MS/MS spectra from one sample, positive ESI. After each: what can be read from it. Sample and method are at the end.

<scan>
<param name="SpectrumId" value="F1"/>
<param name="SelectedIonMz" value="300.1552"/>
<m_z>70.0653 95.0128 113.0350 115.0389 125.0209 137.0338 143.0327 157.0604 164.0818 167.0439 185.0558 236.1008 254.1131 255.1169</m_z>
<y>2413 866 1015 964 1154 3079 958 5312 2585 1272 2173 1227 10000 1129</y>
<annotation>"C4H8N+" "C5H3O2+" "C4H5N2O2+ (loss of C9H17NO3)" "C5H7O3+ (loss of C8H15N3O2)" "C4H3N3O2+•" "C6H5N2O2+ (loss of C7H17NO3)" "C6H7O4+ (loss of C7H15N3O)" "C6H9N2O3+ (loss of C7H13NO2)" "C8H10N3O+ (loss of C5H12O4)" "C7H7N2O3+ (loss of C6H15NO2)" "C7H9N2O4+ (loss of C6H13NO)" "" "C11H16N3O4+ (loss of C2H6O)" ""</annotation>
</scan>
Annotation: Tentative composition C13H22N3O5+. Eluted at 52 s.

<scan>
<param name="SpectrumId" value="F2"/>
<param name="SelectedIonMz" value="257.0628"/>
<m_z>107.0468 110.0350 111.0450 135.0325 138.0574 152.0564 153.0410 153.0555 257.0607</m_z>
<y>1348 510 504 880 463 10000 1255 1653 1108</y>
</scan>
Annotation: Unassigned. Eluted at 55 s.

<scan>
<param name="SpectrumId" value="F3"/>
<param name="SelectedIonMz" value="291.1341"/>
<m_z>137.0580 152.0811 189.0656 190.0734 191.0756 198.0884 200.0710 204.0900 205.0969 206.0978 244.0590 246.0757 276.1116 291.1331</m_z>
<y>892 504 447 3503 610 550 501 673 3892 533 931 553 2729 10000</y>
<annotation>"" "" "C10H9N2O2+ (loss of C5H10O2)" "C10H10N2O2+•" "" "C10H14O4+•" "C12H10NO2+ (loss of C3H9NO2)" "" "C11H13N2O2+ (loss of C4H6O2)" "" "" "C13H12NO4+ (loss of C2H7N)" "" "C15H19N2O4+ precursor"</annotation>
</scan>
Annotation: Tentative composition C15H19N2O4+. This ion alone may not settle the call. Eluted at 51 s.

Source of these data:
Source given for the study: food metagenome
MS platform: maXis
Study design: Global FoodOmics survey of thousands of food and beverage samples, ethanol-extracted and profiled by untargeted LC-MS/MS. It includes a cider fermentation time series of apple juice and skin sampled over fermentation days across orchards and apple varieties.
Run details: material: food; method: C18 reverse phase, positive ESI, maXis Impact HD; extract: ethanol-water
Title: GFOP - Food - Plate1-26;28
MassIVE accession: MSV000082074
